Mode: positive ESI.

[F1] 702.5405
97.0952 (59), 184.0732 (999), 205.1848 (53), 280.2762 (50), 339.2881 (333, C21H39O3+), 340.2922 (107), 364.2606 (138), 438.2815 (80), 462.2963 (119, C23H45NO6P+), 561.5018 (58, C33H70O4P+ (C6H7NO3 lost)), 561.5275 (59, C37H69O3+ (C2H8NO4P lost)), 562.5356 (50, C33H73NO3P+ (C6H4O4 lost)), 644.0109 (49), 702.5470 (262, C39H77NO7P+ (precursor))
ID: Best ion formula, uncertain: C39H77NO7P+. Class: Glycerophospholipids. (p = 0.75). RT 8.9 min.

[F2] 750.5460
184.0714 (885), 185.0750 (104), 361.2758 (706), 362.2711 (158), 387.2882 (235, C25H39O3+), 390.2751 (355), 484.2834 (140, C25H43NO6P+), 605.5540 (152, C39H73O4+ (C4H4NO3P lost)), 606.5483 (235), 609.5280 (265, C41H69O3+ (C2H8NO4P lost)), 610.5262 (158, C37H73NO3P+ (C6H4O4 lost)), 747.5739 (155), 748.6168 (555), 750.5459 (999, C43H77NO7P+ (precursor))
ID: Best ion formula, uncertain: C43H77NO7P+. Class: Glycerophospholipids. (p = 0.75). RT 9.3 min.

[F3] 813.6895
125.0000 (52, C2H6O4P+), 184.0726 (999), 185.0759 (100), 207.9935 (51), 629.5552 (54), 810.6133 (40), 813.6848 (164, C47H94N2O6P+ (precursor))
ID: C47H94N2O6P+; most likely C47H93N2O6P as [M+H]+. No structure assigned. Class: Sphingolipids. This scan alone may not settle the call. (p = 0.88). RT 9.1 min.

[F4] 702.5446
125.0008 (68, C2H6O4P+), 184.0733 (999), 185.0746 (230), 308.3011 (45), 339.2862 (459, C21H39O3+), 340.2930 (80), 364.2740 (73), 462.3001 (48, C23H45NO6P+), 561.5222 (142, C37H69O3+ (C2H8NO4P lost)), 561.5695 (48), 562.5170 (58, C36H68NO3+ (C3H9O4P lost)), 605.5493 (67, C39H73O4+ (H4NO3P lost)), 664.1292 (51), 702.5378 (340, C39H77NO7P+ (precursor))
ID: Best ion formula, uncertain: C39H77NO7P+. Class: Glycerophospholipids. (p = 0.64). RT 8.8 min.

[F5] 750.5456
184.0728 (941), 266.2843 (143, C18H36N+), 361.2771 (464), 362.2780 (152), 364.2600 (240), 387.2895 (273, C25H39O3+), 390.2735 (177, C20H41NO4P+), 605.5594 (314), 606.5533 (290), 609.5251 (256, C41H69O3+ (C2H8NO4P lost)), 611.5287 (165), 748.5760 (266), 748.6366 (472), 750.5491 (999, C43H77NO7P+ (precursor))
ID: Best ion formula, uncertain: C43H77NO7P+. This scan alone may not settle the call. (p = 0.65). RT 8.7 min.

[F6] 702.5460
121.1006 (46, C9H13+), 124.9986 (42, C2H6O4P+), 184.0731 (999), 185.0833 (43), 265.2573 (65), 279.2672 (51, C19H35O+), 339.2927 (441), 364.2560 (122), 462.2967 (45, C23H45NO6P+), 561.5342 (100, C34H74O3P+ (C5H3NO4 lost)), 562.5186 (78, C36H68NO3+ (C3H9O4P lost)), 605.5494 (50, C39H73O4+ (H4NO3P lost)), 702.5416 (240, C39H77NO7P+ (precursor))
ID: Best ion formula, uncertain: C39H77NO7P+. Class: Glycerophospholipids. (p = 0.58). RT 8.9 min.

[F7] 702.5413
184.0726 (999), 185.0756 (93), 339.2884 (262, C21H39O3+), 340.2958 (76), 364.2684 (41), 561.5212 (83, C37H69O3+ (C2H8NO4P lost)), 562.5248 (45), 702.5402 (252, C39H77NO7P+ (precursor))
ID: Best ion formula, uncertain: C39H77NO7P+. (p = 0.75). RT 8.9 min.

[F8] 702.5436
184.0404 (66, C11H6NO2+), 184.0717 (999), 308.2950 (95, C20H38NO+), 339.2146 (41), 339.2911 (349), 340.2985 (43, C24H38N+), 364.2623 (119), 561.5212 (123, C37H69O3+ (C2H8NO4P lost)), 702.5388 (217, C39H77NO7P+ (precursor))
ID: Best ion formula, uncertain: C39H77NO7P+. Class: Glycerophospholipids. (p = 0.75). RT 9.1 min.

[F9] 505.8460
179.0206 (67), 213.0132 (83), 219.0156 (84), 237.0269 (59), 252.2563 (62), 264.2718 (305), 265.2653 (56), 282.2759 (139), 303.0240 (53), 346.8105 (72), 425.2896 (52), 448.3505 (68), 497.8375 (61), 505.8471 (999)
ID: Unknown. RT 9.7 min.

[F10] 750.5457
184.0731 (999), 203.1775 (134, C15H23+), 274.0892 (120), 361.2742 (502, C23H37O3+), 364.2661 (148), 387.2889 (215, C25H39O3+), 605.5442 (284), 606.5520 (385), 607.5601 (199), 609.5229 (130, C41H69O3+ (C2H8NO4P lost)), 704.4732 (118), 747.6009 (134), 748.6288 (223), 750.5475 (687, C43H77NO7P+ (precursor))
ID: Best ion formula, uncertain: C43H77NO7P+. This scan alone may not settle the call. (p = 0.69). RT 8.7 min.

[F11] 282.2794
111.1168 (76, C8H15+ (C10H21NO lost)), 128.1062 (118, C7H14NO+ (C11H22 lost)), 129.1266 (151, C8H17O+ (C10H19N lost)), 163.1460 (180), 176.0652 (101), 181.1589 (76, C12H21O+ (C6H15N lost)), 208.8665 (88), 242.1673 (46), 247.2576 (155), 248.2359 (105, C17H30N+ (CH6O lost)), 261.2387 (80), 263.2703 (101), 265.2516 (248, C18H33O+ (NH3 lost)), 282.2807 (999, C18H36NO+ (precursor))
ID: C18H36NO+; most likely C18H35NO as [M+H]+. No structure assigned. (p = 0.72). RT 9.4 min.

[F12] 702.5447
124.9976 (43), 184.0724 (999), 185.0751 (120), 339.2866 (342, C21H39O3+), 340.2943 (67), 364.2573 (145, C18H39NO4P+), 462.3120 (51), 561.5111 (75), 562.5313 (73, C33H73NO3P+ (C6H4O4 lost)), 653.9554 (41), 702.5412 (270, C39H77NO7P+ (precursor))
ID: Best ion formula, uncertain: C39H77NO7P+. (p = 0.58). RT 9.1 min.

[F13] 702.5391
184.0732 (999), 339.2892 (316, C21H39O3+), 364.2613 (111), 365.2711 (41), 462.3033 (48), 561.5157 (69), 702.5421 (280, C39H77NO7P+ (precursor))
ID: Best ion formula, uncertain: C39H77NO7P+. This scan alone may not settle the call. (p = 0.74). RT 9.1 min.

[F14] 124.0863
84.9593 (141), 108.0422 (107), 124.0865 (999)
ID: The ion is C6H10N3+. This scan alone may not settle the call. RT 8.7 min.

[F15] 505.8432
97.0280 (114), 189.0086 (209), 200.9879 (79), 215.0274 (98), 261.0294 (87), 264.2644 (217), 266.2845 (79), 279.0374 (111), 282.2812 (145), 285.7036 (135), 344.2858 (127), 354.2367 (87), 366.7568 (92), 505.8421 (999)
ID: No confident match or formula. RT 9.2 min.

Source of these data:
Source: Homo sapiens
Instrument: maXis
Method: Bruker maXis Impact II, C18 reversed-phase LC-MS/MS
Material: sputum
Extract: ethyl acetate and methanol
Clinical group: cystic fibrosis
Data set: Longitudinal CF Sputum Samples
